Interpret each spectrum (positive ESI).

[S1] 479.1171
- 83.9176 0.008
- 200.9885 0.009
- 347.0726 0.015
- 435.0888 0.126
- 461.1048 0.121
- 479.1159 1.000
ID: Tentative composition C22H23O12+. A better scan would help confirm this. It comes off at 3.1 min.

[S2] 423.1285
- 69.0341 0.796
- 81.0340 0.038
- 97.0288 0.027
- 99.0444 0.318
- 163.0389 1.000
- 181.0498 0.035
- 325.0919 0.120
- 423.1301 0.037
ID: Tentatively C=C(CCO)C(=O)OCC1OC(OC(=O)C=Cc2ccc(O)c(O)c2)C(O)C(O)C1O or a related isomer (C20H24O11, [M+H-H2O]+). Confidence 0.51. It comes off at 3.1 min.
Structure candidates for C20H24O11 [M+H-H2O]+, most likely first: C=C(CCO)C(=O)OCC1OC(OC(=O)C=Cc2ccc(O)c(O)c2)C(O)C(O)C1O, p=0.41; other, p=0.59
Peaks: 423.1301 = precursor; 325.0919 = C15H17O8+ (loss of C5H6O2); 99.0444 = C5H7O2+; 69.0341 = C4H5O+

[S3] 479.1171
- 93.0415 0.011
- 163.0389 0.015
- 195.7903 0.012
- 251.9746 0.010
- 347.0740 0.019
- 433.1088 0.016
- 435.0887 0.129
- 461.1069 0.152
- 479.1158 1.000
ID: Precursor loses H2O to 461.1069, C5H8O4 to 347.0740. Ranked ion formulas (unconfirmed): C20H24NaO12+ (85% of fragment height). If right, neutral C20H24O12, [M+Na]+. Under C20H24NaO12+: main product ions: 461.1069 C20H22NaO11+, 435.0887 C18H20NaO11+, 433.1088 C19H22NaO10+, 347.0740 C15H16NaO8+. It comes off at 3.1 min.

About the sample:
Source: Dicksonia antarctica
Acquired on: Orbitrap Fusion
Setting: botanical garden, adult live plants
Material: leaf
Dataset: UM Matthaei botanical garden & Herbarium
